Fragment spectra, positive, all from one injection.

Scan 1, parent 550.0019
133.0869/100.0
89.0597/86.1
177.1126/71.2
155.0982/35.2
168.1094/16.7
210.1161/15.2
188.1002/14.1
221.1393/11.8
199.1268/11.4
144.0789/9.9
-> Small ions: 89.0597 C4H9O2+. Elutes at 3.9 min.

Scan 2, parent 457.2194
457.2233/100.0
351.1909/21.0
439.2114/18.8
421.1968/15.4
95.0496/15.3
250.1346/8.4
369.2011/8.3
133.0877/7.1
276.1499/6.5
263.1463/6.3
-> Ion formula probably C26H33O7+. A better scan would help confirm this. Elutes at 3.9 min.

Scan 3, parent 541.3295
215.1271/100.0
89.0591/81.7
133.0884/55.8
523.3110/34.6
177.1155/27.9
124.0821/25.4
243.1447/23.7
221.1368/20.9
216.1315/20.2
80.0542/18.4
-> Small ions: 89.0591 C4H9O2+. Elutes at 3.8 min.

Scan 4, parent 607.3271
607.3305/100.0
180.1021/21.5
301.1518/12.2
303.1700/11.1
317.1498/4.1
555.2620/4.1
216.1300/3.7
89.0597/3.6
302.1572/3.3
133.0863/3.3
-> Ion formula probably C27H52NaO13+. Another ion of the same compound would help confirm this. Elutes at 3.9 min.

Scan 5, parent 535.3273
89.0592/100.0
133.0861/98.1
177.1123/56.2
155.0986/35.2
221.1397/30.9
199.1258/29.5
124.0789/24.3
533.2494/20.9
265.1640/20.3 "C12H25O6+"
146.0931/16.7
-> Ion formula probably C30H47O8+. A better scan would help confirm this. Elutes at 3.8 min.

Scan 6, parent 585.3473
215.1276/100.0 "C11H19O4+"
89.0599/25.5 "C4H9O2+"
585.3547/22.0 "precursor"
216.1304/21.1
567.3393/18.9 "C27H51O12+ (loss of H2O)"
133.0852/18.5
177.1114/14.3 "C8H17O4+"
568.3414/13.1
303.1783/12.2
559.1851/10.2
-> Ion formula probably C27H53O13+. A better scan would help confirm this. Elutes at 3.9 min.
Possible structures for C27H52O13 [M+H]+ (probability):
C#CCOCCOCCOCCOCCOCCOCCOCCOCCOCCOCCOCCOCCO: 0.24
something else: 0.76

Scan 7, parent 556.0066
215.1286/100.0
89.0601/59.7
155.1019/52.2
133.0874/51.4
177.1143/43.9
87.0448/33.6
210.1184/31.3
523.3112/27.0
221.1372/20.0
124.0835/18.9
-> Small ions: 89.0601 C4H9O2+, 87.0448 C4H7O2+. Elutes at 3.9 min.

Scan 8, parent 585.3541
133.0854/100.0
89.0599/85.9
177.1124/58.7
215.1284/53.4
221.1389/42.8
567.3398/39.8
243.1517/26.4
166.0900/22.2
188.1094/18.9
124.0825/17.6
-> Small ions: 89.0599 C4H9O2+. Elutes at 3.9 min.

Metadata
Organism or sample type: Homo sapiens
MS platform: maXis impact HD
This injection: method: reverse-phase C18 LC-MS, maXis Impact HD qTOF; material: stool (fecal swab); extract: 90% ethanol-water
Title: American Gut Phase 1 - Metabolomics
